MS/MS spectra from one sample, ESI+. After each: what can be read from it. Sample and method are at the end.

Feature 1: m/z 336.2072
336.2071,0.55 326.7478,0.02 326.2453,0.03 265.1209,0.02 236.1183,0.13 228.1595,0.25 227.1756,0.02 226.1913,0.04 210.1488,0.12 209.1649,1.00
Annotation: Formula: undetermined. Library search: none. Observed at 55.9 min.

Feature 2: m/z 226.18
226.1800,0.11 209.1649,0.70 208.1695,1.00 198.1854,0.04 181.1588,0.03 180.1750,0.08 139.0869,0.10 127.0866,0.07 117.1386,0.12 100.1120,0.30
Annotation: Small ions: 117.1386 C6H17N2+, 100.1120 C6H14N+. Formula: undetermined. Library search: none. Observed at 56.1 min.

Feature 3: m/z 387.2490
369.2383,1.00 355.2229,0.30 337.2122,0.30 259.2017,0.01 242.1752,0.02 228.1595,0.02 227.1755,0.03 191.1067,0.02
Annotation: Formula: undetermined. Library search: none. Observed at 56.1 min.

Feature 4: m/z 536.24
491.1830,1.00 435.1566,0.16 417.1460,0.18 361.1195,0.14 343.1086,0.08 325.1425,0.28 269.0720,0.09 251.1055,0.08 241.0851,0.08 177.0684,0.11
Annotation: Formula: undetermined. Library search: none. Observed at 56.8 min.

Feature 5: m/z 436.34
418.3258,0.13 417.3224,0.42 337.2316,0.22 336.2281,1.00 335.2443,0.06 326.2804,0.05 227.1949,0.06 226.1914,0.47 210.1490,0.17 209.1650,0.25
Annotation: Formula: undetermined. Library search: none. Observed at 57.1 min.

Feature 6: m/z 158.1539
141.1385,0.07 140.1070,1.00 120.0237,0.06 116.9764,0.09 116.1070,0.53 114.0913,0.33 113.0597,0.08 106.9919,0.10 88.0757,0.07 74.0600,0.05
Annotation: Small ions: 88.0757 C4H10NO+, 74.0600 C3H8NO+. Formula: undetermined. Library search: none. Observed at 58.8 min.

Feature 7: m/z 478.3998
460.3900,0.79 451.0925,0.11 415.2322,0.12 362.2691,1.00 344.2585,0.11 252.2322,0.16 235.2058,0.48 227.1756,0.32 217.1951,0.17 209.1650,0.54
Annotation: Formula: undetermined. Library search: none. Observed at 59.0 min.

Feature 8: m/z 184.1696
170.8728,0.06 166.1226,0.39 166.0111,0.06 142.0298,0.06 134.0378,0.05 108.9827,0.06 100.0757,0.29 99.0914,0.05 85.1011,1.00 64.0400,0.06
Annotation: Small ions: 85.1011 C6H13+. Formula: undetermined. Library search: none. Observed at 59.4 min.

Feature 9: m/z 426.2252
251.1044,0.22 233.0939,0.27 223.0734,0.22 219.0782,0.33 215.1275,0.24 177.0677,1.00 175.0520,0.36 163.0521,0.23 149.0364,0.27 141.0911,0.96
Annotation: Formula: undetermined. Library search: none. Observed at 59.6 min.

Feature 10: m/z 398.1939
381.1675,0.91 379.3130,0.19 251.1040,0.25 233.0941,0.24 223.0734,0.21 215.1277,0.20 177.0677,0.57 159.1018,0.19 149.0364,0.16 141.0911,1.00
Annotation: Formula: undetermined. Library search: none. Observed at 59.9 min.

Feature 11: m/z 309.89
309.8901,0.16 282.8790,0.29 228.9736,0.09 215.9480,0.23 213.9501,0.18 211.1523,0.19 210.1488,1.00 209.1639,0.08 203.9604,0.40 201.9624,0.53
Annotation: Likely inorganic or metal-containing ion. (p = 0.80). Observed at 60.2 min.

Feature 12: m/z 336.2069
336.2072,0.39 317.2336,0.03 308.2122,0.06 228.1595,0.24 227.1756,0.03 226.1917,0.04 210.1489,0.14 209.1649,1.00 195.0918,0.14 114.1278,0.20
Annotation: Small ions: 114.1278 C7H16N+. Formula: undetermined. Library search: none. Observed at 61.2 min.

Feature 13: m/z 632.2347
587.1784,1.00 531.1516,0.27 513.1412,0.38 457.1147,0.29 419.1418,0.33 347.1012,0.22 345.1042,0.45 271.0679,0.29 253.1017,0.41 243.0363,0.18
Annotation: Formula: undetermined. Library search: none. Observed at 61.8 min.

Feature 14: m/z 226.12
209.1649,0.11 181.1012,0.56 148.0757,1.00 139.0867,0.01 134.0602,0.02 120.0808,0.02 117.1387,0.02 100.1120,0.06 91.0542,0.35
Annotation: Small ions: 100.1120 C6H14N+, 91.0542 C7H7+. Formula: undetermined. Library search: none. Observed at 62.1 min.

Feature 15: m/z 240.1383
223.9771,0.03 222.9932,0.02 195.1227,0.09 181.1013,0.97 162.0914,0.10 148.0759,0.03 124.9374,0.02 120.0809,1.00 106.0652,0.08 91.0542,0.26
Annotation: Small ions: 120.0809 C8H10N+, 106.0652 C7H8N+, 91.0542 C7H7+. Formula: undetermined. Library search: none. Observed at 62.3 min.

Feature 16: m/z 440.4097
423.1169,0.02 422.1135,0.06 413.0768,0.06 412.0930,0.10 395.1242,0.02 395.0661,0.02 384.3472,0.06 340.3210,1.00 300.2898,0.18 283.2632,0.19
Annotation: Formula: undetermined. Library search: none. Observed at 64.1 min.

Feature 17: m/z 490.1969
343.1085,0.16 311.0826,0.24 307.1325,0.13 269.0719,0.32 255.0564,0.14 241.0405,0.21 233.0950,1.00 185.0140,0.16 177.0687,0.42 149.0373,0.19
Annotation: Formula: undetermined. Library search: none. Observed at 64.3 min.

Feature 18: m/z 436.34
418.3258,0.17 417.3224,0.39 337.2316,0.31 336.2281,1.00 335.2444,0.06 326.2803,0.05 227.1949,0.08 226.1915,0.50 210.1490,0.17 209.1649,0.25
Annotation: Formula: undetermined. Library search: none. Observed at 64.8 min.

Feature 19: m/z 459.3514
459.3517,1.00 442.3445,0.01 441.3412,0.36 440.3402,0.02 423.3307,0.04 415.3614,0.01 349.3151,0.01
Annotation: Formula: undetermined. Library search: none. Observed at 65.1 min.

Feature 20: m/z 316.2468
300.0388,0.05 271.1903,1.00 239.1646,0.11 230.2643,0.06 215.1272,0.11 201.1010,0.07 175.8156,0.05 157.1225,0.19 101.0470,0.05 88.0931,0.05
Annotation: Formula: undetermined. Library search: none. Observed at 65.4 min.

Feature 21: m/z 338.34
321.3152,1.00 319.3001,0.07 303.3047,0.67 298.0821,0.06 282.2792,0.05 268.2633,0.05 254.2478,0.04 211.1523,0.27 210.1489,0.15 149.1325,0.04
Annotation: Formula: undetermined. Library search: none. Observed at 65.4 min.

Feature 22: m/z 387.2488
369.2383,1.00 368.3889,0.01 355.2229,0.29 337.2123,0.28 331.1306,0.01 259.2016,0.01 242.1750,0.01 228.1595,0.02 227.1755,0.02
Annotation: Formula: undetermined. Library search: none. Observed at 65.6 min.

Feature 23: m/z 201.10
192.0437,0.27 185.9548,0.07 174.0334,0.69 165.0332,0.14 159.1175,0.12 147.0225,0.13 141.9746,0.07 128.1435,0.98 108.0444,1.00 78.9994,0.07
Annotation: Formula: undetermined. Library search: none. Observed at 65.8 min.

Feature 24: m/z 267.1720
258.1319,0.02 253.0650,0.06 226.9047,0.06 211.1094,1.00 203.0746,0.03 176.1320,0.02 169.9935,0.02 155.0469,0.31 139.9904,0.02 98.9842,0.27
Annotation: Formula: undetermined. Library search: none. Observed at 68.8 min.

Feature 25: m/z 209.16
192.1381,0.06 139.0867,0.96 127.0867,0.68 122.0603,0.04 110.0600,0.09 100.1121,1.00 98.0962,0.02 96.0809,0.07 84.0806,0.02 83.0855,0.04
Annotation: Formula: undetermined. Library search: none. Observed at 71.2 min.

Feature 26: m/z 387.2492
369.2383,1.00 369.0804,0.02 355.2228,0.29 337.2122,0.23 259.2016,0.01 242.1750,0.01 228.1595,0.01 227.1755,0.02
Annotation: Formula: undetermined. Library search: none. Observed at 71.9 min.

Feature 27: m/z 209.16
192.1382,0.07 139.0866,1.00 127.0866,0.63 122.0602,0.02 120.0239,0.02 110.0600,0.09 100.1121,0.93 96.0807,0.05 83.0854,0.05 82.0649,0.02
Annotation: Formula: undetermined. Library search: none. Observed at 73.3 min.

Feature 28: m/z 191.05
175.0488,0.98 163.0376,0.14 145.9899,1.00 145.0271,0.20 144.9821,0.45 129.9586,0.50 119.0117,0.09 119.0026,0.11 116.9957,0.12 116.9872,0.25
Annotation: Reads as calcium adduct ion (CaC5H14N3Cl+). (p = 0.61). Observed at 73.4 min.

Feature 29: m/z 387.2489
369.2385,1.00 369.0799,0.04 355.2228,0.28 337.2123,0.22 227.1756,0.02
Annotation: Formula: undetermined. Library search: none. Observed at 74.1 min.

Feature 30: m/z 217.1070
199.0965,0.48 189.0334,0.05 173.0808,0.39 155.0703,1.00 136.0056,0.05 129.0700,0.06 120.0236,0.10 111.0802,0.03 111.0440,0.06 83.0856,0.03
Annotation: Formula: undetermined. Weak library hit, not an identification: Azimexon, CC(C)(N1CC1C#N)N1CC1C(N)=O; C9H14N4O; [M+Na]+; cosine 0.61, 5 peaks. Observed at 74.9 min.

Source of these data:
Source given for the study: environmental samples
Mass spectrometer: LTQ Orbitrap Velos Pro
Study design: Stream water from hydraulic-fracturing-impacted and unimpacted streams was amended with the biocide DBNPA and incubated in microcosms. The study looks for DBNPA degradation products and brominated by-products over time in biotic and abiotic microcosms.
Treatment: DBNPA biocide
Microcosm type: biotic
Setting: Laurel stream
Material: stream water
Health: hydraulic fracturing impacted
Time: day 0
Project: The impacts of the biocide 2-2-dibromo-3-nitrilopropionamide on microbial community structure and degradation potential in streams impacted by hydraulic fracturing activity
